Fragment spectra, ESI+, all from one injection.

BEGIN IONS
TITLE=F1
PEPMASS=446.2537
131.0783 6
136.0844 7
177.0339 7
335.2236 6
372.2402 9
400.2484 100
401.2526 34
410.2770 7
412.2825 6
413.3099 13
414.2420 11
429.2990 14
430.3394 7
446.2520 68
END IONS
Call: Likely formula C25H35NO6 ([M+H]+, ion C25H36NO6+). (p = 0.77). Retention time: 256 s.
Candidates for C25H35NO6 [M+H]+, with the chance of each: 0.21 Zopfiellamide A, CC1C=CC2CCCCC2C1C=CC(O)=C1C(=O)C(CC(O)(C(=O)O)C(C)C)N(C)C1=O; 0.79 other
Peaks: 400.2484 C24H34NO4+ (CH2O2 lost); 446.2520 precursor

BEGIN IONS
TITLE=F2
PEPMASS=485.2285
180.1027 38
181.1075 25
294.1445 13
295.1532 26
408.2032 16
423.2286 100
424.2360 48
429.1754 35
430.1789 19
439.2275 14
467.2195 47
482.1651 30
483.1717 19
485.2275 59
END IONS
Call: No confident formula. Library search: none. Retention time: 162 s.

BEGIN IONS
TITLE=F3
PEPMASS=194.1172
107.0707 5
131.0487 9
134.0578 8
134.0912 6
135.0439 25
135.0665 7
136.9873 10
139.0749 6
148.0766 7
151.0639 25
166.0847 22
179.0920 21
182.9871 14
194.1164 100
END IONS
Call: [M+H]+ of C11H15NO2; best candidate, uncertain: Ethyl 4-(dimethylamino)benzoate, CCOC(=O)c1ccc(N(C)C)cc1. Retention time: 296 s.

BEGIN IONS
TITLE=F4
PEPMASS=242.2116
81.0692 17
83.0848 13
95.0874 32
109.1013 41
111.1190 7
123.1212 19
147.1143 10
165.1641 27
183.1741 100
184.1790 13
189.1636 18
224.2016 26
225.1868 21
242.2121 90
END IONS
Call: Likely formula C14H27NO2 ([M+H]+, ion C14H28NO2+). (p = 0.77). Retention time: 322 s.
Peaks: 81.0692 C6H9+; 83.0848 C6H11+; 109.1013 C8H13+; 165.1641 C12H21+ (C2H7NO2 lost); 183.1741 C12H23O+ (C2H5NO lost); 189.1636 C14H21+ (2 H2O + NH3 lost); 224.2016 C14H26NO+ (H2O lost); 242.2121 precursor

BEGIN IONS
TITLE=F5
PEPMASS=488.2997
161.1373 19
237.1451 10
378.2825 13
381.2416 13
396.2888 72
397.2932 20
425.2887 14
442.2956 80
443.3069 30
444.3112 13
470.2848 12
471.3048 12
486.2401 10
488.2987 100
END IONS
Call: The ion is C28H42NO6+. This scan alone may not settle the call. Retention time: 301 s.

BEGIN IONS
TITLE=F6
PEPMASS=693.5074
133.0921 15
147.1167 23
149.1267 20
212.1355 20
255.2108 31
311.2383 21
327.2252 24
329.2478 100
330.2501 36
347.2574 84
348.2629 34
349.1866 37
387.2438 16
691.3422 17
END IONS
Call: Ion formula probably C44H69O6+. This scan alone may not settle the call. Retention time: 347 s.

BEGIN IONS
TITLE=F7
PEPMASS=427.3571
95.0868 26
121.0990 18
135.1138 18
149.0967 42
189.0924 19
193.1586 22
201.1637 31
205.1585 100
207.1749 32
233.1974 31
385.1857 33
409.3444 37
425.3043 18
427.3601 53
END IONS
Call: No confident formula. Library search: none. Retention time: 359 s.

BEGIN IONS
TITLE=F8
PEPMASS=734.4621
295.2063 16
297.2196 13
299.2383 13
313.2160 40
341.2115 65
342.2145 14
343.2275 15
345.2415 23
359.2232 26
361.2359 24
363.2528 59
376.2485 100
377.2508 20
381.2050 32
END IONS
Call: Ion formula probably C44H64NO8+. Another ion of the same compound would help confirm this. (p = 0.84). Retention time: 279 s.
Peaks: 295.2063 C21H27O+; 313.2160 C21H29O2+; 341.2115 C22H29O3+; 343.2275 C22H31O3+; 345.2415 C22H33O3+; 359.2232 C25H29NO+•; 363.2528 C22H35O4+; 376.2485 C22H34NO4+; 381.2050 C24H29O4+

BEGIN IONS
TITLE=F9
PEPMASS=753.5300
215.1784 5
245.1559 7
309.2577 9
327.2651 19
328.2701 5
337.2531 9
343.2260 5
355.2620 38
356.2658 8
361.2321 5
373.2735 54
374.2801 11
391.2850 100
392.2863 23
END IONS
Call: Ion formula probably C46H73O8+. (p = 0.79). Retention time: 294 s.
Peaks: 215.1784 C16H23+; 309.2577 C23H33+; 337.2531 C24H33O+; 343.2260 C22H31O3+; 355.2620 C24H35O2+; 373.2735 C24H37O3+; 391.2850 C24H39O4+

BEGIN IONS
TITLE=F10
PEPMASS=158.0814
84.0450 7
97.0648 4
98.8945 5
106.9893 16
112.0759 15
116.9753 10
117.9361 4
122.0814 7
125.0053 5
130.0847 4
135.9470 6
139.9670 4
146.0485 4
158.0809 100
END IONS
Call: Ion formula probably C7H12NO3+. Retention time: 45 s.

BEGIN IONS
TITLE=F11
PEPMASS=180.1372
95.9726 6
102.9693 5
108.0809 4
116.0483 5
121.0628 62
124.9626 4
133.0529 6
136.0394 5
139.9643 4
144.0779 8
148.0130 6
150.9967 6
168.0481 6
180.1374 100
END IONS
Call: Precursor loses C3H9N to 121.0628. Small ions: 108.0809 C7H10N+. No confident formula. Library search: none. Retention time: 36 s.

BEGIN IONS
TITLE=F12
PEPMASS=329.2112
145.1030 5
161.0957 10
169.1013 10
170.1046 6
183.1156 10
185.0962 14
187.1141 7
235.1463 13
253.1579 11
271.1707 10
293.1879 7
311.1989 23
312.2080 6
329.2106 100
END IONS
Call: The ion is C21H29O3+. Retention time: 226 s.

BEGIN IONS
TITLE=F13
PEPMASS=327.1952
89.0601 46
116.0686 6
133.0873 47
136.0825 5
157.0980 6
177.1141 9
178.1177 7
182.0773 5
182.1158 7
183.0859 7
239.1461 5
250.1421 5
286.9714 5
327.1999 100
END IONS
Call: Small ions: 89.0601 C4H9O2+. No confident formula. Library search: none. Retention time: 139 s.

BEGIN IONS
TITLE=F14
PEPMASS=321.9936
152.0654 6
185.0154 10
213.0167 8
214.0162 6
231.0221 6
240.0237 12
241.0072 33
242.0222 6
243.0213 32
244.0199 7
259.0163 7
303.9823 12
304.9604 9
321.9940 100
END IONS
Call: The ion is C14H9ClNO4S+. Retention time: 185 s.

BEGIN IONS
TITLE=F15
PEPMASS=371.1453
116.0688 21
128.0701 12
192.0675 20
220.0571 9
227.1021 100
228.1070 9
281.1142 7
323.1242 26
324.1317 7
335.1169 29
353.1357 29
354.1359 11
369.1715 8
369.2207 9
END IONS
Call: Precursor loses H2O to 353.1357. Small ions: 128.0701 C6H10NO2+. No confident formula. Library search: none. Retention time: 43 s.

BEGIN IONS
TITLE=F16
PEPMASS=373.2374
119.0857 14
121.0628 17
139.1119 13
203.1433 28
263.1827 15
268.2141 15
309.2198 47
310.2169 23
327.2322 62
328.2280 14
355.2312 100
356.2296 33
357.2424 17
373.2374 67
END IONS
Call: Likely formula C23H32O4 ([M+H]+, ion C23H33O4+). Retention time: 292 s.

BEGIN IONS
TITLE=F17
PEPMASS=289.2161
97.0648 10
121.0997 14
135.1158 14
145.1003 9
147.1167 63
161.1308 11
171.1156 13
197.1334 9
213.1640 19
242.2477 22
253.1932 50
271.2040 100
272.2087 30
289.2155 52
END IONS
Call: The ion is C19H29O2+. This scan alone may not settle the call. Retention time: 312 s.

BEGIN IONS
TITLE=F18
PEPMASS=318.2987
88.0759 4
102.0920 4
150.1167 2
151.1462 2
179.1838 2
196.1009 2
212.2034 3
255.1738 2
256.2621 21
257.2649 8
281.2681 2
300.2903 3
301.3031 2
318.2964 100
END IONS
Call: Small ions: 88.0759 C4H10NO+. No confident formula. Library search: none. Retention time: 316 s.

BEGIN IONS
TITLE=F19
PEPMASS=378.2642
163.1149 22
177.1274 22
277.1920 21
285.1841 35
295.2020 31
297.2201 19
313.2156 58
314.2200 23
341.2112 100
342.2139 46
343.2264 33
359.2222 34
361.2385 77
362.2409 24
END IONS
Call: The ion is C22H36NO4+. Much of the strong signal is not assigned to this ion. Retention time: 276 s.

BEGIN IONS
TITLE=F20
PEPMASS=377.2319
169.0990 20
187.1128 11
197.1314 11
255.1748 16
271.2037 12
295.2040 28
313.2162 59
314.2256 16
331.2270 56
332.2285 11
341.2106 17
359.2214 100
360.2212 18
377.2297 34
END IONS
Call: The ion is C22H33O5+. This scan alone may not settle the call. (p = 0.97). Retention time: 215 s.
Peaks: 197.1314 C15H17+; 255.1748 C18H23O+; 313.2162 C21H29O2+ (CH2O2 + H2O lost); 331.2270 C21H31O3+ (CH2O2 lost); 341.2106 C22H29O3+ (2 H2O lost); 359.2214 C22H31O4+ (H2O lost); 377.2297 precursor

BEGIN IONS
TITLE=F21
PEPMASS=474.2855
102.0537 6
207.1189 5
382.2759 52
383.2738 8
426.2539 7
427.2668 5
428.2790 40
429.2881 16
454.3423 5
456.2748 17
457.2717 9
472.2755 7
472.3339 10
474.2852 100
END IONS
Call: Ion formula probably C27H40NO6+. Retention time: 287 s.

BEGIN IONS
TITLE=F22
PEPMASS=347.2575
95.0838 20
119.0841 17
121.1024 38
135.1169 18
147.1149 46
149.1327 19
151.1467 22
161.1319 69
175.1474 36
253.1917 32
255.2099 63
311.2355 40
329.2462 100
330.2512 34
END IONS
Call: The ion is C22H35O3+. Retention time: 345 s.

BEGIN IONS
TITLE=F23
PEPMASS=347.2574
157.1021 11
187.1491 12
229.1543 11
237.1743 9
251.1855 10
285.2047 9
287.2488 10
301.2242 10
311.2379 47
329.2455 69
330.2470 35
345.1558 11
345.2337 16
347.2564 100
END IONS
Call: Ion formula probably C22H35O3+. Retention time: 288 s.

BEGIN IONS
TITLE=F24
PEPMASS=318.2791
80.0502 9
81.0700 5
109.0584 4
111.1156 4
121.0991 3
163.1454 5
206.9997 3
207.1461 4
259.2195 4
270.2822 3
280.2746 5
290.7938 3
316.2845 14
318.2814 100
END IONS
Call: Small ions: 81.0700 C6H9+. No confident formula. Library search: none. Retention time: 328 s.

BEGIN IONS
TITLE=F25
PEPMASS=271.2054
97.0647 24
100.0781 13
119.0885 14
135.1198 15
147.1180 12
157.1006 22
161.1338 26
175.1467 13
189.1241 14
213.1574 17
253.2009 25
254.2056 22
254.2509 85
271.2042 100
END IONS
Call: Ion formula probably C19H27O+. Much of the strong signal is not assigned to this ion. Retention time: 313 s.

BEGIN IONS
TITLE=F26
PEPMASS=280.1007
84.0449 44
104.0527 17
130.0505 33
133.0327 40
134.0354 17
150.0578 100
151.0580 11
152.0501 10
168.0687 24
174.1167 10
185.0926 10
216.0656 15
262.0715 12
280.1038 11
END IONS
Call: Precursor loses C5H7NO3 to 151.0580. No confident formula. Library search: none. Retention time: 37 s.

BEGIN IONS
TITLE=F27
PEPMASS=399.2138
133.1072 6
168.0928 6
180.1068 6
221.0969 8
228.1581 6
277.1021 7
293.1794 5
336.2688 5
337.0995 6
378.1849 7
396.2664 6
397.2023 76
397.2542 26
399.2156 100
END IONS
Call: The ion is C22H32NaO5+. Another ion of the same compound would help confirm this. Retention time: 226 s.

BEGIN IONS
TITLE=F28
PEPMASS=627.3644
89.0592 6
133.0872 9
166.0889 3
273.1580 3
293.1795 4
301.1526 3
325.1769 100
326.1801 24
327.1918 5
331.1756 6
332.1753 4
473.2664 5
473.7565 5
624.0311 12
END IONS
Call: Ion formula probably C38H52NaO6+. Another ion of the same compound would help confirm this. (p = 0.90). Retention time: 238 s.
Peaks: 325.1769 C19H26NaO3+; 473.2664 C29H38NaO4+

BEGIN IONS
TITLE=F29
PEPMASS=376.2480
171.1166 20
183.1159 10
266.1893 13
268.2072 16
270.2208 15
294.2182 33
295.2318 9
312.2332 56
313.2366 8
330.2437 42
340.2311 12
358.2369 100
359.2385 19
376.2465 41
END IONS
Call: Likely formula C22H33NO4 ([M+H]+, ion C22H34NO4+). (p = 0.83). Retention time: 270 s.
Peaks: 171.1166 C13H15+; 183.1159 C14H15+; 266.1893 C19H24N+; 270.2208 C19H28N+; 294.2182 C18H30O3+•; 358.2369 C22H32NO3+ (H2O lost); 376.2465 precursor

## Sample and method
Species: Homo sapiens
Instrument: maXis impact HD
Method: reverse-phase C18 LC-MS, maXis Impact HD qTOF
Extract: 90% ethanol-water
Material: stool (fecal swab)
Title: American Gut Phase 1 - Metabolomics
Repository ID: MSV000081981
